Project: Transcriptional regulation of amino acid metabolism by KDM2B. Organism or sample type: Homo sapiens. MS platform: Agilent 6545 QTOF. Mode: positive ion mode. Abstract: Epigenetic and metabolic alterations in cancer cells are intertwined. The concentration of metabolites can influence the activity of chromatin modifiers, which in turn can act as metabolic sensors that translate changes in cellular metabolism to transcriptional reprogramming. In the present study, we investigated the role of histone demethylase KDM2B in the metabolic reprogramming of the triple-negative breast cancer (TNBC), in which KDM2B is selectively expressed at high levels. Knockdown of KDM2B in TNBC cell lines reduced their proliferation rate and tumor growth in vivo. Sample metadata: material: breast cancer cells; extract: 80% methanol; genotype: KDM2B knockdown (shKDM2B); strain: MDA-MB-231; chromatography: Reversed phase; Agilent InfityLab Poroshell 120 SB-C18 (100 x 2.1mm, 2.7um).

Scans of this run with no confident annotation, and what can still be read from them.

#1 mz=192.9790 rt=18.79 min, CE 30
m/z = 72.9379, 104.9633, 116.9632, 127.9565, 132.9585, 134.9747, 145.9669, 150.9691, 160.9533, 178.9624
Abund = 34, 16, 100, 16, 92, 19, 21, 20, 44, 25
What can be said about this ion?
Reads as inorganic or metal-containing ion. Estimated probability 0.80.

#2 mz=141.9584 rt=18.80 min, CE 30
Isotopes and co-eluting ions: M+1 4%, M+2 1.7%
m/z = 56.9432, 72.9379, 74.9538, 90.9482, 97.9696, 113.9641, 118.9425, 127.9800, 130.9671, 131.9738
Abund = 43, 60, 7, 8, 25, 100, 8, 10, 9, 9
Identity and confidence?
Reads as inorganic or metal-containing ion. Estimated probability 0.80.

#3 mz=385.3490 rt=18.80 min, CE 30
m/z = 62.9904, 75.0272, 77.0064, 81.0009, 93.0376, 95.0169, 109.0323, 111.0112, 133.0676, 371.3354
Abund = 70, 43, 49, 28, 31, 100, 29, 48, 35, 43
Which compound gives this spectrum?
Not annotated.

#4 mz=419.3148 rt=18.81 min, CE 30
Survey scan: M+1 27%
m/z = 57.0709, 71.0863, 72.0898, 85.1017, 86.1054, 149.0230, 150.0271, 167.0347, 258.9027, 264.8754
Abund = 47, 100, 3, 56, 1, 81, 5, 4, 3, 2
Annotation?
Likely formula C26H42O4 ([M+H]+, ion C26H43O4+). The call may need more than this one scan. Estimated probability 0.71.

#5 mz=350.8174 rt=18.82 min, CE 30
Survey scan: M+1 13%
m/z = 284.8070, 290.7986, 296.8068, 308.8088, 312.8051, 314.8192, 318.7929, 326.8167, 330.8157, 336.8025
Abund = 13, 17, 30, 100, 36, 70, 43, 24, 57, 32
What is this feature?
Reads as inorganic or metal-containing ion. Estimated probability 0.80.

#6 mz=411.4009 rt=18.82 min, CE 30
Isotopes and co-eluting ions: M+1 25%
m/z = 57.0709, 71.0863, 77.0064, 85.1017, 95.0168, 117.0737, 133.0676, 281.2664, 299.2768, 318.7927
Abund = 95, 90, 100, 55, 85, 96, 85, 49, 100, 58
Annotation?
By mass alone: 85.1017 C6H13+, 71.0863 C5H11+.

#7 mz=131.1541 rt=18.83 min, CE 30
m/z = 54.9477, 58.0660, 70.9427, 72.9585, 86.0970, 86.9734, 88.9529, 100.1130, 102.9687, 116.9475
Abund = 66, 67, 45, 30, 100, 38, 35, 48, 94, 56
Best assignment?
Precursor loses CH5N to 100.1130, C2H7N to 86.0970. Likely formula C7H18N2 ([M+H]+, ion C7H19N2+). Much of the strong signal is not assigned to this ion.

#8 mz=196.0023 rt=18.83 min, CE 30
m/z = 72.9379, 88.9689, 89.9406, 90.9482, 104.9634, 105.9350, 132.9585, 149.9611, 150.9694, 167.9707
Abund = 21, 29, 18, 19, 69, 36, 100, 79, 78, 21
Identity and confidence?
Reads as inorganic or metal-containing ion. Estimated probability 0.80.

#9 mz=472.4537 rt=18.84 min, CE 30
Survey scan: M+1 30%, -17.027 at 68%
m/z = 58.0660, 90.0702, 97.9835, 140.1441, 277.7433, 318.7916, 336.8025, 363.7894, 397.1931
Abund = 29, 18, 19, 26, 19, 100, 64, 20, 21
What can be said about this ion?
By mass alone: 140.1441 C9H18N+, 58.0660 C3H8N+.

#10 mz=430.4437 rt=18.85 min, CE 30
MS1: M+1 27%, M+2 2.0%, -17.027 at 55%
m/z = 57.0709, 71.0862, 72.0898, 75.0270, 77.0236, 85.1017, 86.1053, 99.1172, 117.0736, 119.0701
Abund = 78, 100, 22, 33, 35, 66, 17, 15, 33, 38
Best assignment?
By mass alone: 119.0701 C5H11O3+, 85.1017 C6H13+, 71.0862 C5H11+.

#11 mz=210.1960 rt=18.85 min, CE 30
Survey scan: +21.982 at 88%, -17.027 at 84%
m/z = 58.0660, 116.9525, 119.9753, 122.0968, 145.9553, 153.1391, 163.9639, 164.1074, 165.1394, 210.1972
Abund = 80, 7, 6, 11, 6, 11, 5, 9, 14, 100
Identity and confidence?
Precursor loses C2H7N to 165.1394. Tentative composition C12H24N3+. Estimated probability 0.55.

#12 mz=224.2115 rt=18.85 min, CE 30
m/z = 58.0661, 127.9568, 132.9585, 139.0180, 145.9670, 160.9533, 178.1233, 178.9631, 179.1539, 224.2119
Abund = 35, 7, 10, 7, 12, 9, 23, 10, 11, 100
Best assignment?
Precursor loses C2H7N to 179.1539. The spectrum may be mixed.

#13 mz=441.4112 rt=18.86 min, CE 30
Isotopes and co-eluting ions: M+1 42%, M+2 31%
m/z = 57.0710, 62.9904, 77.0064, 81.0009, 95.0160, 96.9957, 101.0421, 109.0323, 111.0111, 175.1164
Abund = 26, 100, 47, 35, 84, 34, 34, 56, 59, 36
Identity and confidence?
Not annotated.

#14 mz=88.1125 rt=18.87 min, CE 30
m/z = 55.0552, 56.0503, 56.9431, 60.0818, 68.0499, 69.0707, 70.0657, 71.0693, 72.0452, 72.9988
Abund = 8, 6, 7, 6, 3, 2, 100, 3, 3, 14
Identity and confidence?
Not annotated.

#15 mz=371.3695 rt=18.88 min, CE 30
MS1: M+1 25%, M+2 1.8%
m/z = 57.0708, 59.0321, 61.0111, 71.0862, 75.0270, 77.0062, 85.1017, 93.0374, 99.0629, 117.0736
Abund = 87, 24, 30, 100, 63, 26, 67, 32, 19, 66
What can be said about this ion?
By mass alone: 85.1017 C6H13+, 71.0862 C5H11+.

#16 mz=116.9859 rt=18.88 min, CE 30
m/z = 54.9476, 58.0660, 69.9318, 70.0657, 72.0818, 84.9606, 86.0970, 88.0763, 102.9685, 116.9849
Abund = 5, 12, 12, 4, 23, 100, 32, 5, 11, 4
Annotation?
Reads as inorganic or metal-containing ion. A better scan would help confirm this. Estimated probability 0.78.

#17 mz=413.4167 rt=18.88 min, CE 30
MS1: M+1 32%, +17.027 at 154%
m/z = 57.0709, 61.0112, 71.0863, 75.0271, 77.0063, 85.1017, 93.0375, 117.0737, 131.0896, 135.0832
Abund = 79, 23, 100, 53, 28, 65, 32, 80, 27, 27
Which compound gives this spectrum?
By mass alone: 85.1017 C6H13+, 71.0863 C5H11+.

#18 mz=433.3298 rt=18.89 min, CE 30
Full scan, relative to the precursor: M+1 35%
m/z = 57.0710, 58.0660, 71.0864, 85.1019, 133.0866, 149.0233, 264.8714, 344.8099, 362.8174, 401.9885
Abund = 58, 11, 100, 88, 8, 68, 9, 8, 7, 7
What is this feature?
[M+H]+ of C27H44O4; a weak lead is CCCCCCCCCCOC(=O)c1ccccc1C(=O)OCCC(C)CC(C)(C)C or something close to it. Class: Benzene and substituted derivatives. A better scan would help confirm this. Estimated probability 0.52.

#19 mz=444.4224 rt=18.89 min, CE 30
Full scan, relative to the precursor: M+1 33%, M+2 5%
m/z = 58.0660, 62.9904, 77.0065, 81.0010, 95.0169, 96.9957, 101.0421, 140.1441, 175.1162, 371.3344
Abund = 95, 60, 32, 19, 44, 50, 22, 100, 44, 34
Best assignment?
By mass alone: 140.1441 C9H18N+, 58.0660 C3H8N+. Formula candidates: C27H58NOS+ (55% of fragment height).

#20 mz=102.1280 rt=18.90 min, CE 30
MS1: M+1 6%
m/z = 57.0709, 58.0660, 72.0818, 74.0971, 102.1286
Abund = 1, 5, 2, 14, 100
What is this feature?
Precursor loses C2H4 to 74.0971. [M+H]+ of C6H15N, probably Triethylamine, CCN(CC)CC. Class: Organonitrogen compounds. Estimated probability 0.78.
Structure candidates for C6H15N [M+H]+, most likely first: Triethylamine, CCN(CC)CC (0.78); not listed (0.22)

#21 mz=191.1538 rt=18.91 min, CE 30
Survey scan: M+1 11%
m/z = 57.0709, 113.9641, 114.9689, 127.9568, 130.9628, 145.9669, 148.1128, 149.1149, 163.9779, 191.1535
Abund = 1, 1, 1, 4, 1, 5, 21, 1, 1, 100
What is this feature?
By mass alone: 148.1128 C10H14N+. Formula candidates: C12H19N2+ (26% of fragment height).

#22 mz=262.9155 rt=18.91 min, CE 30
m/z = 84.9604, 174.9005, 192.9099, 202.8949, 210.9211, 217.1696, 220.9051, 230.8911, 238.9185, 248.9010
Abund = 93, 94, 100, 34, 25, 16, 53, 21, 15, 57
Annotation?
Reads as inorganic or metal-containing ion. Estimated probability 0.80.

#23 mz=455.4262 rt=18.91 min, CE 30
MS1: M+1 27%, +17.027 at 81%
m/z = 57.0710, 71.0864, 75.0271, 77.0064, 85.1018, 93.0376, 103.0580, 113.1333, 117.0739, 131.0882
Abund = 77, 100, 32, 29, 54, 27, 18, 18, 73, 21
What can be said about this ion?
By mass alone: 113.1333 C8H17+, 85.1018 C6H13+, 71.0864 C5H11+.

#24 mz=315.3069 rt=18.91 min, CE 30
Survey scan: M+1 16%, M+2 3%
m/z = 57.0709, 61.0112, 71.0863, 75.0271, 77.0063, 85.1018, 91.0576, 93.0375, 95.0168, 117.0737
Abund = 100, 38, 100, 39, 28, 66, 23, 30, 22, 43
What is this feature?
By mass alone: 85.1018 C6H13+, 71.0863 C5H11+.

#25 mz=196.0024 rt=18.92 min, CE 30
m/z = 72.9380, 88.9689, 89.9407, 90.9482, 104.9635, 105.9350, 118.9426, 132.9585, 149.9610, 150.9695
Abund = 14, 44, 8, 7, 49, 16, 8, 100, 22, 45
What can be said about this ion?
Reads as inorganic or metal-containing ion. Estimated probability 0.80.

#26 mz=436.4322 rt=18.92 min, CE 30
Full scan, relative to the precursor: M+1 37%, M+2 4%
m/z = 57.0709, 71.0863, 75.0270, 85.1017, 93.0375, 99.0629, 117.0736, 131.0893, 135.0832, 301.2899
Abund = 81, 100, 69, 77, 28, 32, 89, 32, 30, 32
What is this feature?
By mass alone: 85.1017 C6H13+, 71.0863 C5H11+.

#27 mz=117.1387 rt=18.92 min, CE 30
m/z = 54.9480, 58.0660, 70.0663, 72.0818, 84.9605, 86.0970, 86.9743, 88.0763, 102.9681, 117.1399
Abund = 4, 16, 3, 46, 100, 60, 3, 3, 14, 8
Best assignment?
Precursor loses CH5N to 86.0970, C2H7N to 72.0818. Tentative composition C6H17N2+. This ion alone may not settle the call. Estimated probability 0.69. The spectrum may be mixed.

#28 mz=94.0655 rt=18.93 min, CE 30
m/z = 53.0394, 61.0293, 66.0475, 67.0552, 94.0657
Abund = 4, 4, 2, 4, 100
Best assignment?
Precursor loses HCN to 67.0552. Tentative composition C6H8N+. Estimated probability 0.89.

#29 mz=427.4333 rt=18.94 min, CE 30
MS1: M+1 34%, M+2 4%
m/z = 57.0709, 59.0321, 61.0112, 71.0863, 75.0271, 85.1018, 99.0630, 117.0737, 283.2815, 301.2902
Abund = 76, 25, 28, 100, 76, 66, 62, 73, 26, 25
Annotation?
By mass alone: 85.1018 C6H13+, 71.0863 C5H11+.

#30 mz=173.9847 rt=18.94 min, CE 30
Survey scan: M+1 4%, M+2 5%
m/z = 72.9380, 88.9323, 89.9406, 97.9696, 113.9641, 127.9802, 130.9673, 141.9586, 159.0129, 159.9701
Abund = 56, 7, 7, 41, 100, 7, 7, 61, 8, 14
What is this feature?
Reads as inorganic or metal-containing ion. Estimated probability 0.80.
